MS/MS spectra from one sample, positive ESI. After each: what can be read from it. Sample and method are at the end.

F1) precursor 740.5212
major [above 20% of base peak] | 81.0702 [C6H9+] 93.0700 [C7H9+] 95.0856 [C7H11+] 597.4880
moderate [5-20%] | 79.0545 [C6H7+] 91.0544 [C7H7+] 105.0698 [C8H9+] 107.0857 [C8H11+] 109.1014 [C8H13+] 112.9999 [CH6O4P+] 121.1014 [C9H13+] 123.1165 [C9H15+] 131.0857 [C10H11+] 133.1008 [C10H13+] 135.1169 [C10H15+] 147.1162 [C11H15+] 169.0262 [C4H10O5P+] 306.2786 [C20H36NO+] 308.2928 335.2589 [C21H35O3+] 337.2755 [C21H37O3+] 599.4986
Best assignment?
Tentative composition C41H75NO8P+. Estimated probability 0.66. tR 5.3 min.
Candidates for C41H71O8P [M+NH4]+, with the chance of each: CCC=CCC=CCC=CCCCCCCCC(=O)OC(COC(=O)CCCCCCCC=CCC=CCCCCC)COP(=O)(O)OCC (30%); CCC=CCC=CCC=CCCCCCCCCCC(=O)OC(COC(=O)CCCCCCCC=CCC=CCCC)COP(=O)(O)OCC (4%); none of these (66%)

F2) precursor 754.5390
major [above 20% of base peak] | 81.0701 [C6H9+] 597.4882
moderate [5-20%] | 79.0544 [C6H7+] 91.0543 [C7H7+] 93.0700 [C7H9+] 95.0856 [C7H11+] 105.0700 [C8H9+] 107.0856 [C8H11+] 109.1013 [C8H13+] 112.9999 [CH6O4P+] 119.0858 [C9H11+] 121.1013 [C9H13+] 133.1012 [C10H13+] 135.1168 [C10H15+] 169.0261 [C4H10O5P+] 184.0737 [C5H15NO4P+]
minor [below 5%] | 83.0858 [C6H11+] 123.1167 [C9H15+] 161.1323 [C12H17+] 261.2213 [C18H29O+] 335.2589 [C21H35O3+] 337.2754 [C21H37O3+]
Best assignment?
Probably PA 39:5, C42H73O8P, as [M+NH4]+. Estimated probability 0.81. tR 5.4 min.

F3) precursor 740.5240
major [above 20% of base peak] | 81.0701 [C6H9+] 95.0856 [C7H11+] 597.4879
moderate [5-20%] | 79.0545 [C6H7+] 93.0700 [C7H9+] 107.0856 [C8H11+] 109.1012 [C8H13+] 112.9999 [CH6O4P+] 119.0854 [C9H11+] 121.1012 [C9H13+] 123.1173 [C9H15+] 133.1010 [C10H13+] 135.1170 [C10H15+] 169.0264 [C4H10O5P+] 306.2781 [C20H36NO+] 308.2939 [C20H38NO+] 335.2585 [C21H35O3+] 337.2729 [C21H37O3+] 551.5040 [C35H67O4+]
minor [below 5%] | 91.0543 [C7H7+] 105.0699 [C8H9+] 599.4951
What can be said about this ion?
Tentative composition C41H75NO8P+. Estimated probability 0.66. tR 5.3 min.
Candidates for C41H71O8P [M+NH4]+, with the chance of each: CCC=CCC=CCC=CCCCCCCCC(=O)OC(COC(=O)CCCCCCCC=CCC=CCCCCC)COP(=O)(O)OCC (30%); CCC=CCC=CCC=CCCCCCCCCCC(=O)OC(COC(=O)CCCCCCCC=CCC=CCCC)COP(=O)(O)OCC (4%); none of these (66%)

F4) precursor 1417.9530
major [above 20% of base peak] | 81.0701 [C6H9+] 93.0699 [C7H9+] 95.0856 [C7H11+] 597.4879
moderate [5-20%] | 79.0545 [C6H7+] 83.0858 [C6H11+] 91.0544 [C7H7+] 105.0700 [C8H9+] 107.0854 [C8H11+] 109.1013 [C8H13+] 119.0856 [C9H11+] 121.1012 [C9H13+] 123.1169 [C9H15+] 133.1016 [C10H13+] 135.1167 [C10H15+] 169.0262 [C4H10O5P+]
minor [below 5%] | 134.9820 147.1173 [C11H15+] 149.1328 [C11H17+] 263.2370 [C18H31O+]
Which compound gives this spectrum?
The ion is C80H139O16P2+. Another ion of the same compound would help confirm this. Estimated probability 0.94. tR 5.4 min.

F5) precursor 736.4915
major [above 20% of base peak] | 81.0701 [C6H9+] 93.0700 [C7H9+] 95.0856 [C7H11+] 304.2633 [C20H34NO+] 306.2789 [C20H36NO+] 335.2581 [C21H35O3+] 337.2738 [C21H37O3+] 597.4871 [C39H65O4+]
moderate [5-20%] | 79.0544 [C6H7+] 83.0857 [C6H11+] 91.0544 [C7H7+] 105.0698 [C8H9+] 107.0855 [C8H11+] 109.1013 [C8H13+] 119.0856 [C9H11+] 121.1012 [C9H13+] 123.1168 [C9H15+] 131.0854 [C10H11+] 133.1013 [C10H13+] 135.1166 [C10H15+] 161.1326 [C12H17+] 595.4708
What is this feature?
Likely formula C41H70NO8P ([M+H]+, ion C41H71NO8P+). Class: Glycerophospholipids. A better scan would help confirm this. Estimated probability 0.83. tR 5.3 min.
Candidates for C41H70NO8P [M+H]+, with the chance of each: LNAPE 36:6|LNAPE 18:3/N-18:3, CCC=CCC=CCC=CCCCCCCCC(=O)NCCOP(=O)(O)OCC(O)COC(=O)CCCCCCCC=CCC=CCC=CCC (30%); none of these (70%)

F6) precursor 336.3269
major [above 20% of base peak] | 81.0701 [C6H9+] 83.0858 [C6H11+] 85.1014 [C6H13+] 89.0598 93.0701 [C7H9+] 95.0857 [C7H11+] 97.1012 [C7H13+] 107.0856 [C8H11+] 109.1013 [C8H13+] 121.1012 [C9H13+] 123.1170 [C9H15+] 133.1013 [C10H13+] 135.1170 [C10H15+] 151.0967 161.1330 [C12H17+] 301.2889 [C22H37+] 319.3008 [C22H39O+] 336.3263 [C22H42NO+ precursor]
moderate [5-20%] | 111.1169 [C8H15+] 119.0858 [C9H11+] 147.1171 [C11H15+] 149.1326 [C11H17+]
Which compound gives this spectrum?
Tentative composition C22H42NO+. Estimated probability 0.87. tR 5.5 min.

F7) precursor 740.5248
major [above 20% of base peak] | 81.0701 [C6H9+] 95.0856 [C7H11+] 597.4881
moderate [5-20%] | 79.0545 [C6H7+] 93.0700 [C7H9+] 105.0700 [C8H9+] 107.0856 [C8H11+] 109.1012 [C8H13+] 112.9998 [CH6O4P+] 119.0858 [C9H11+] 121.1013 [C9H13+] 123.1170 [C9H15+] 133.1014 [C10H13+] 135.1169 [C10H15+] 169.0262 [C4H10O5P+] 308.2942 [C20H38NO+] 335.2585 [C21H35O3+] 337.2747 [C21H37O3+] 551.5045 [C35H67O4+]
minor [below 5%] | 83.0857 [C6H11+] 91.0543 [C7H7+] 149.1328 [C11H17+]
What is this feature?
Tentative composition C41H75NO8P+. Estimated probability 0.66. tR 5.5 min.
Candidates for C41H71O8P [M+NH4]+, with the chance of each: CCC=CCC=CCC=CCCCCCCCC(=O)OC(COC(=O)CCCCCCCC=CCC=CCCCCC)COP(=O)(O)OCC (30%); CCC=CCC=CCC=CCCCCCCCCCC(=O)OC(COC(=O)CCCCCCCC=CCC=CCCC)COP(=O)(O)OCC (4%); none of these (66%)

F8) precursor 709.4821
major [above 20% of base peak] | 81.0701 [C6H9+] 93.0700 [C7H9+] 95.0856 [C7H11+] 597.4881 [C39H65O4+]
moderate [5-20%] | 79.0545 [C6H7+] 91.0543 [C7H7+] 105.0699 [C8H9+] 107.0856 [C8H11+] 109.1013 [C8H13+] 112.9999 [CH6O4P+] 119.0857 [C9H11+] 121.1013 [C9H13+] 123.1169 [C9H15+] 131.0857 [C10H11+] 133.1012 [C10H13+] 135.1169 [C10H15+] 147.1169 [C11H15+] 149.1329 [C11H17+] 169.0263 [C4H10O5P+] 261.2212 [C18H29O+] 317.2480 [C21H33O2+] 337.2737 [C21H37O3+]
Which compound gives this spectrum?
[M+H]+ of C40H69O8P; a weak lead is CCC=CCC=CCC=CCCCCCCCC(=O)OC(COC(=O)CCCCCCCC=CCC=CCCCCC)COP(=O)(O)OC or something close to it. Estimated probability 0.56. tR 5.4 min.
Candidates for C40H69O8P [M+H]+, with the chance of each: CCC=CCC=CCC=CCCCCCCCC(=O)OC(COC(=O)CCCCCCCC=CCC=CCCCCC)COP(=O)(O)OC (56%); none of these (44%)

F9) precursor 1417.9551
major [above 20% of base peak] | 81.0700 [C6H9+] 93.0700 [C7H9+] 95.0856 [C7H11+] 597.4883
moderate [5-20%] | 79.0544 [C6H7+] 83.0857 [C6H11+] 91.0544 [C7H7+] 105.0700 [C8H9+] 107.0855 [C8H11+] 109.1012 [C8H13+] 119.0854 [C9H11+] 121.1009 [C9H13+] 133.1013 [C10H13+] 135.1173 [C10H15+] 169.0257 [C4H10O5P+]
Annotation?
The ion is C80H139O16P2+. Another ion of the same compound would help confirm this. Estimated probability 0.94. tR 5.3 min.

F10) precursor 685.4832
major [above 20% of base peak] | 81.0701 [C6H9+] 95.0857 [C7H11+] 573.4883 [C37H65O4+]
moderate [5-20%] | 79.0545 [C6H7+] 83.0858 [C6H11+] 85.1013 [C6H13+] 93.0699 [C7H9+] 105.0698 [C8H9+] 107.0855 [C8H11+] 109.1012 [C8H13+] 112.9998 [CH6O4P+] 119.0857 [C9H11+] 121.1012 [C9H13+] 123.1169 [C9H15+] 133.1009 [C10H13+] 135.1172 [C10H15+] 147.1169 [C11H15+] 149.1326 [C11H17+] 169.0261 [C4H10O5P+] 261.2214 [C18H29O+] 313.2739 [C19H37O3+] 317.2469 [C21H33O2+]
Annotation?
[M+H]+ of C38H69O8P; a weak lead is CCC=CCC=CCC=CCCCCCCCC(=O)OC(COC(=O)CCCCCCCCCCCCCCC)COP(=O)(O)OC or something close to it. Estimated probability 0.56. tR 5.3 min.
Candidates for C38H69O8P [M+H]+, with the chance of each: CCC=CCC=CCC=CCCCCCCCC(=O)OC(COC(=O)CCCCCCCCCCCCCCC)COP(=O)(O)OC (56%); CCC=CCC=CCC=CCCCCCCCC(=O)OCC(COP(=O)(O)OC)OC(=O)CCCCCCCCCCCCCCC (in silico) (5%); none of these (39%)

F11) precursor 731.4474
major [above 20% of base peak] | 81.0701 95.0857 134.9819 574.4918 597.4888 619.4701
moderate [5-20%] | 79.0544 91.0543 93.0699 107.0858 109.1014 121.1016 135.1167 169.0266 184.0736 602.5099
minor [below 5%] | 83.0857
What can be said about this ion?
Low-mass fragments fit 135.1167 C10H15+, 121.1016 C9H13+, 109.1014 C8H13+, 107.0858 C8H11+, 95.0857 C7H11+, 93.0699 C7H9+, 91.0543 C7H7+, 81.0701 C6H9+, 79.0544 C6H7+. tR 5.5 min.

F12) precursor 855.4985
major [above 20% of base peak] | 283.0190 [C6H13NaO9P+] 595.4716
moderate [5-20%] | 79.0545 [C6H7+] 81.0701 [C6H9+] 93.0701 [C7H9+] 95.0857 [C7H11+] 107.0858 [C8H11+] 109.1015 [C8H13+] 121.1012 [C9H13+] 135.1167 [C10H15+] 184.0735 573.4929
minor [below 5%] | 91.0543 [C7H7+] 105.0697 [C8H9+] 265.0089 [C6H11NaO8P+] 855.4970 [C43H77NaO13P+ precursor]
Annotation?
Probably PI 34:3, C43H77O13P, as [M+Na]+. Another ion of the same compound would help confirm this. Estimated probability 0.82. tR 5.3 min.

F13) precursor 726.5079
major [above 20% of base peak] | 81.0701 [C6H9+] 95.0856 [C7H11+] 597.4882
moderate [5-20%] | 79.0545 [C6H7+] 91.0543 [C7H7+] 93.0700 [C7H9+] 105.0700 [C8H9+] 107.0856 [C8H11+] 109.1013 [C8H13+] 119.0857 [C9H11+] 121.1012 [C9H13+] 123.1169 [C9H15+] 133.1013 [C10H13+] 135.1169 [C10H15+] 169.0262 [C4H10O5P+]
minor [below 5%] | 83.0857 [C6H11+] 147.1169 [C11H15+] 149.1327 [C11H17+] 161.1327 [C12H17+]
What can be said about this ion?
[M+NH4]+ of C40H69O8P; a weak lead is CCC=CCC=CCC=CCCCCCCCC(=O)OC(COC(=O)CCCCCCCC=CCC=CCCCCC)COP(=O)(O)OC or something close to it. Class: Glycerophospholipids. Estimated probability 0.66. tR 5.3 min.
Candidates for C40H69O8P [M+NH4]+, with the chance of each: CCC=CCC=CCC=CCCCCCCCC(=O)OC(COC(=O)CCCCCCCC=CCC=CCCCCC)COP(=O)(O)OC (66%); CCC=CCC=CCC=CCCCCCCCCCC(=O)OC(COC(=O)CCCCCCCC=CCC=CCCC)COP(=O)(O)OC (4%); none of these (30%)

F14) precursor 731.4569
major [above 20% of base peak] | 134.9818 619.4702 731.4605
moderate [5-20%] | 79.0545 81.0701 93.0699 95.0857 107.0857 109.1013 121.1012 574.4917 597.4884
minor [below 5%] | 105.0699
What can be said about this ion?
Low-mass fragments fit 121.1012 C9H13+, 109.1013 C8H13+, 107.0857 C8H11+, 95.0857 C7H11+, 93.0699 C7H9+, 81.0701 C6H9+, 79.0545 C6H7+. tR 5.4 min.

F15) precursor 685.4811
major [above 20% of base peak] | 81.0701 [C6H9+] 93.0699 [C7H9+] 95.0855 [C7H11+] 573.4883 [C37H65O4+]
moderate [5-20%] | 79.0545 [C6H7+] 83.0857 [C6H11+] 85.1012 [C6H13+] 105.0700 [C8H9+] 107.0855 [C8H11+] 109.1013 [C8H13+] 119.0856 [C9H11+] 121.1013 [C9H13+] 131.0855 [C10H11+] 135.1170 [C10H15+] 147.1168 [C11H15+] 149.1328 [C11H17+] 169.0262 [C4H10O5P+] 239.2370 [C16H31O+] 261.2219 [C18H29O+] 313.2736 [C19H37O3+] 317.2473 [C21H33O2+]
minor [below 5%] | 91.0543 [C7H7+]
What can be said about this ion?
[M+H]+ of C38H69O8P; a weak lead is CCC=CCC=CCC=CCCCCCCCC(=O)OC(COC(=O)CCCCCCCCCCCCCCC)COP(=O)(O)OC or something close to it. Class: Glycerophospholipids. Estimated probability 0.56. tR 5.3 min.
Candidates for C38H69O8P [M+H]+, with the chance of each: CCC=CCC=CCC=CCCCCCCCC(=O)OC(COC(=O)CCCCCCCCCCCCCCC)COP(=O)(O)OC (56%); CCC=CCC=CCC=CCCCCCCCC(=O)OCC(COP(=O)(O)OC)OC(=O)CCCCCCCCCCCCCCC (in silico) (5%); none of these (39%)

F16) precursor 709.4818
major [above 20% of base peak] | 81.0701 [C6H9+] 93.0700 [C7H9+] 95.0856 [C7H11+] 597.4881 [C39H65O4+]
moderate [5-20%] | 79.0544 [C6H7+] 91.0543 [C7H7+] 105.0700 [C8H9+] 107.0856 [C8H11+] 109.1013 [C8H13+] 112.9999 [CH6O4P+] 119.0856 [C9H11+] 121.1012 [C9H13+] 123.1168 [C9H15+] 133.1012 [C10H13+] 135.1169 [C10H15+] 147.1170 [C11H15+] 149.1327 [C11H17+] 161.1328 [C12H17+] 169.0262 [C4H10O5P+] 261.2213 [C18H29O+] 317.2478 [C21H33O2+] 337.2740 [C21H37O3+]
Identity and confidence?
[M+H]+ of C40H69O8P; a weak lead is CCC=CCC=CCC=CCCCCCCCC(=O)OC(COC(=O)CCCCCCCC=CCC=CCCCCC)COP(=O)(O)OC or something close to it. Class: Glycerophospholipids. Estimated probability 0.56. tR 5.3 min.
Candidates for C40H69O8P [M+H]+, with the chance of each: CCC=CCC=CCC=CCCCCCCCC(=O)OC(COC(=O)CCCCCCCC=CCC=CCCCCC)COP(=O)(O)OC (56%); none of these (44%)

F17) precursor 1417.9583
major [above 20% of base peak] | 81.0702 [C6H9+] 95.0857 [C7H11+] 597.4884
moderate [5-20%] | 79.0546 [C6H7+] 91.0544 [C7H7+] 93.0700 [C7H9+] 105.0702 [C8H9+] 107.0857 [C8H11+] 109.1014 [C8H13+] 119.0856 [C9H11+] 121.1013 [C9H13+] 133.1011 [C10H13+] 135.1171 [C10H15+]
minor [below 5%] | 83.0858 [C6H11+] 123.1169 [C9H15+] 147.1174 [C11H15+] 161.1326 [C12H17+] 169.0256 [C4H10O5P+]
Best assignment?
Likely formula C40H69O8P ([2M+H]+, ion C80H139O16P2+). Another ion of the same compound would help confirm this. Estimated probability 0.85. tR 5.4 min.

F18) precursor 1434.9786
major [above 20% of base peak] | 79.0545 [C6H7+] 81.0701 [C6H9+] 93.0699 [C7H9+] 95.0855 [C7H11+] 184.0734 [C5H15NO4P+] 597.4877 598.4910
moderate [5-20%] | 91.0544 [C7H7+] 105.0701 [C8H9+] 107.0858 [C8H11+] 109.1014 [C8H13+] 119.0857 [C9H11+] 121.1010 [C9H13+] 133.1014 [C10H13+] 135.1172 [C10H15+] 169.0263 [C4H10O5P+]
minor [below 5%] | 149.1327 [C11H17+]
What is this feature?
The ion is C80H142NO16P2+. Another ion of the same compound would help confirm this. Estimated probability 0.95. tR 5.4 min.

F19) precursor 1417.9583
major [above 20% of base peak] | 81.0701 [C6H9+] 95.0857 [C7H11+] 597.4881
moderate [5-20%] | 79.0545 [C6H7+] 91.0543 [C7H7+] 93.0700 [C7H9+] 105.0701 [C8H9+] 107.0856 [C8H11+] 109.1012 [C8H13+] 119.0856 [C9H11+] 121.1012 [C9H13+] 133.1010 [C10H13+] 135.1167 [C10H15+] 147.1169 [C11H15+] 161.1326 [C12H17+] 169.0259 [C4H10O5P+]
minor [below 5%] | 134.9815 149.1324 [C11H17+]
Identity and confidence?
Likely formula C40H69O8P ([2M+H]+, ion C80H139O16P2+). Another ion of the same compound would help confirm this. Estimated probability 0.84. tR 5.3 min.

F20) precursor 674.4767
major [above 20% of base peak] | 545.4569 [C35H61O4+]
moderate [5-20%] | 79.0545 [C6H7+] 81.0701 [C6H9+] 85.1013 [C6H13+] 93.0702 [C7H9+] 95.0857 [C7H11+] 107.0859 [C8H11+] 109.1013 [C8H13+] 121.1011 [C9H13+] 123.1169 [C9H15+] 135.1168 [C10H15+] 169.0262 [C4H10O5P+] 184.0740 [C5H15NO4P+]
minor [below 5%] | 83.0859 [C6H11+] 211.2066 [C14H27O+]
Which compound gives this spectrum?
The ion is C36H69NO8P+. Class: Glycerophospholipids. Estimated probability 0.98. tR 5.3 min.
Candidates for C36H65O8P [M+NH4]+, with the chance of each: CCC=CCC=CCC=CCCCCCCCC(=O)OC(COC(=O)CCCCCCCCCCCCC)COP(=O)(O)OC (26%); none of these (74%)

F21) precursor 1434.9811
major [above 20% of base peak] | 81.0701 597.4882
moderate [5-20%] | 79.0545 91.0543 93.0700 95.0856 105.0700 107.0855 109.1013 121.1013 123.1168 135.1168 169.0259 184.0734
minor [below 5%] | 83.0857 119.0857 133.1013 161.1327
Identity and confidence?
The ion is C80H142NO16P2+. Another ion of the same compound would help confirm this. Some main peaks are unassigned, so the spectrum may be mixed. tR 5.5 min.

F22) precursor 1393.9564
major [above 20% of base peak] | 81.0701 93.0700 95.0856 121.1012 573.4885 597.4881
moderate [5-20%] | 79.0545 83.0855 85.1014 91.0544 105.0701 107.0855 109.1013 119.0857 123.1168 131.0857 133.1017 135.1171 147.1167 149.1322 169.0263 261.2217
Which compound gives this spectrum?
Low-mass fragments fit 149.1322 C11H17+, 147.1167 C11H15+, 135.1171 C10H15+, 133.1017 C10H13+, 131.0857 C10H11+, 123.1168 C9H15+, 121.1012 C9H13+, 119.0857 C9H11+, 109.1013 C8H13+, 107.0855 C8H11+, 105.0701 C8H9+, 95.0856 C7H11+, 93.0700 C7H9+, 91.0544 C7H7+, 85.1014 C6H13+, 83.0855 C6H11+, 81.0701 C6H9+, 79.0545 C6H7+. tR 5.5 min.

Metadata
Organism: Cucumis melo
Instrument: Q Exactive
Study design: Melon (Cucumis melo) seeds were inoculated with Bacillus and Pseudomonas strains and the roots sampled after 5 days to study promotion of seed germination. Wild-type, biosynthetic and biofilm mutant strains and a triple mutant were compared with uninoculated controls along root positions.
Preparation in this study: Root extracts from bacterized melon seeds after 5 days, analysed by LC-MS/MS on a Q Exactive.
Run details: treatment: uninoculated control; setting: root position: extremo; material: seed root; time: 5 days
Data set: Bacterized roots 3
Repository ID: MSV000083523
